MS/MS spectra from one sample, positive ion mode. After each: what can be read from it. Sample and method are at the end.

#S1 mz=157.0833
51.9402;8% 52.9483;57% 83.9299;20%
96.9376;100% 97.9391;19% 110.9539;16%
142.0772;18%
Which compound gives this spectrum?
Reads as inorganic or metal-containing ion.

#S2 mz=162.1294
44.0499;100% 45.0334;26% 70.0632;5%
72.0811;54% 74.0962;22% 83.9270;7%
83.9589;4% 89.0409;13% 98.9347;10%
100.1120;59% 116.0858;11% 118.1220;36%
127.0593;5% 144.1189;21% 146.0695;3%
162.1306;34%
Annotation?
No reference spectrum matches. No formula scored well. Losses from the precursor: H2O to 144.1189. By mass alone: 100.1120 C6H14N+, 74.0962 C4H12N+, 72.0811 C4H10N+, 44.0499 C2H6N+.

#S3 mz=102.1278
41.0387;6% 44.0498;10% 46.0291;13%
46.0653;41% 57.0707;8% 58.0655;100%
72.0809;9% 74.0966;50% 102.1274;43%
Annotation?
Likely Triethylamine, CCN(CC)CC (C6H15N, [M+H]+).
Chance of each structure for C6H15N [M+H]+: Triethylamine, CCN(CC)CC 0.80; other 0.20
Assigned peaks: 41.0387 = C3H5+; 44.0498 = C2H6N+; 46.0653 = C2H8N+; 57.0707 = C4H9+; 58.0655 = C3H8N+; 72.0809 = C4H10N+; 74.0966 = C4H12N+; 102.1274 = C6H16N+ precursor

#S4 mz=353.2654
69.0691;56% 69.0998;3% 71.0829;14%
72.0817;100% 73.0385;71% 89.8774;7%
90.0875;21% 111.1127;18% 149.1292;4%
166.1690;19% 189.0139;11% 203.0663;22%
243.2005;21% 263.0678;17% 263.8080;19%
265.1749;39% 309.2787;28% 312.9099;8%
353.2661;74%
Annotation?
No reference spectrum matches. No formula scored well. By mass alone: 73.0385 C2H5N2O+, 69.0691 C5H9+.

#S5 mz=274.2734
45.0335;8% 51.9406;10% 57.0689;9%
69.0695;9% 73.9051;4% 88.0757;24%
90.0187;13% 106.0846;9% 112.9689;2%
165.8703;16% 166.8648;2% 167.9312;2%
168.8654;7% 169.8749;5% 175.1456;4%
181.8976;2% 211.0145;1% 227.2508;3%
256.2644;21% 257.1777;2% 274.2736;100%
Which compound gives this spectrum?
Composition C16H36NO2+; not identified further.
Chance of each structure: Palmitic acid, CCCCCCCCCCCCCCCC(=O)O as [M+NH4]+ 0.30; Lauryldiethanolamine, CCCCCCCCCCCCN(CCO)CCO as [M+H]+ 0.19; Methyl pentadecanoate, CCCCCCCCCCCCCCC(=O)OC as [M+NH4]+ 0.05; other 0.46
Assigned peaks: 45.0335 = C2H5O+; 57.0689 = C4H9+; 69.0695 = C5H9+; 88.0757 = C4H10NO+; 256.2644 = C16H34NO+; 274.2736 = C16H36NO2+ precursor

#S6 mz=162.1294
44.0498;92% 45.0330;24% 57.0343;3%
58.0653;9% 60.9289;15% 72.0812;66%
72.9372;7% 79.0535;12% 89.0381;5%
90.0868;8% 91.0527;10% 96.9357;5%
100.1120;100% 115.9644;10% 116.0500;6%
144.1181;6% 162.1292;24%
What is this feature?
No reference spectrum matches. No formula scored well. By mass alone: 100.1120 C6H14N+, 58.0653 C3H8N+, 44.0498 C2H6N+.

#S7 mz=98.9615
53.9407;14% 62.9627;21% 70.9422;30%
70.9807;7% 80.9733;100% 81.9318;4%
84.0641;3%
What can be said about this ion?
Reads as inorganic or metal-containing ion.

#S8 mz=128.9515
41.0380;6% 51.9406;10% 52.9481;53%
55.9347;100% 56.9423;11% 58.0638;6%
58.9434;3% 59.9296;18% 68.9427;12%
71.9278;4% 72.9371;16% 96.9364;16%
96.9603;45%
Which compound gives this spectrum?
Reads as inorganic or metal-containing ion.

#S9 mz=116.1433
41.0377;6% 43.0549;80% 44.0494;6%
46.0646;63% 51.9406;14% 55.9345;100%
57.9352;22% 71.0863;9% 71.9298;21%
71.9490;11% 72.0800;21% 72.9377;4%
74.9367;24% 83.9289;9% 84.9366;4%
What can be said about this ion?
Likely formula C7H17N ([M+H]+, ion C7H18N+). Some main peaks are unassigned, so the spectrum may be mixed.

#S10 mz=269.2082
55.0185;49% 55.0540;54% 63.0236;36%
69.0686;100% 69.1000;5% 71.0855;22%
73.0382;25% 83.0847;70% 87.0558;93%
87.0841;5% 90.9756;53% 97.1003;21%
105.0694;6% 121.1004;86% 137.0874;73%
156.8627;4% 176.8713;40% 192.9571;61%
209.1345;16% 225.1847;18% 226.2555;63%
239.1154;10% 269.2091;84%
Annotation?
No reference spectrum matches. No formula scored well. By mass alone: 71.0855 C5H11+, 63.0236 C5H3+, 55.0540 C4H7+, 55.0185 C3H3O+.

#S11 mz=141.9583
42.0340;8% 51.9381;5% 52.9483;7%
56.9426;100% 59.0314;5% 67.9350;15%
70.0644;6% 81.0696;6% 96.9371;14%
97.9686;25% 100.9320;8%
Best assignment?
Reads as inorganic or metal-containing ion.

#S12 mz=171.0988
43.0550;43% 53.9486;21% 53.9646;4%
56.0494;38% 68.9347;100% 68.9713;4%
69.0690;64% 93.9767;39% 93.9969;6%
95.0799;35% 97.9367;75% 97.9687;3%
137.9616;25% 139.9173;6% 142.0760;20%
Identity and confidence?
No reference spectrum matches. No formula scored well. By mass alone: 69.0690 C5H9+, 43.0550 C3H7+.

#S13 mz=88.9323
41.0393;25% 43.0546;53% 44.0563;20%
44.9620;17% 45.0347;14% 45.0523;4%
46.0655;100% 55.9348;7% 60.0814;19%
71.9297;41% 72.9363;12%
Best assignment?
Reads as iron adduct ion (FeHO2+).

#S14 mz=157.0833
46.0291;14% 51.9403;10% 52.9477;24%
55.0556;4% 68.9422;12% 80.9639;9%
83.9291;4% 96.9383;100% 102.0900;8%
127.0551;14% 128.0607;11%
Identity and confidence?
Reads as inorganic or metal-containing ion.

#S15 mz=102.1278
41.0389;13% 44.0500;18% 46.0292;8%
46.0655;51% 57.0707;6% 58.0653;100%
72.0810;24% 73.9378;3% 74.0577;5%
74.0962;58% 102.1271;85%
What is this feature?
Likely Triethylamine, CCN(CC)CC (C6H15N, [M+H]+).
Chance of each structure for C6H15N [M+H]+: Triethylamine, CCN(CC)CC 0.80; other 0.20
Assigned peaks: 41.0389 = C3H5+; 44.0500 = C2H6N+; 46.0655 = C2H8N+; 57.0707 = C4H9+; 58.0653 = C3H8N+; 72.0810 = C4H10N+; 74.0962 = C4H12N+; 102.1271 = C6H16N+ precursor

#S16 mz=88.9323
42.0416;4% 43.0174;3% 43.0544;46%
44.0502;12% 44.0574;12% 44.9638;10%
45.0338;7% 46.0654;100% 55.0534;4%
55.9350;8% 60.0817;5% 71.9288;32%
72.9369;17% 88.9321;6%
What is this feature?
Reads as iron adduct ion (FeHO2+).

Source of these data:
Sample origin: Homo sapiens
Mass spectrometer: 6545 Q-TOF LC/MS
Data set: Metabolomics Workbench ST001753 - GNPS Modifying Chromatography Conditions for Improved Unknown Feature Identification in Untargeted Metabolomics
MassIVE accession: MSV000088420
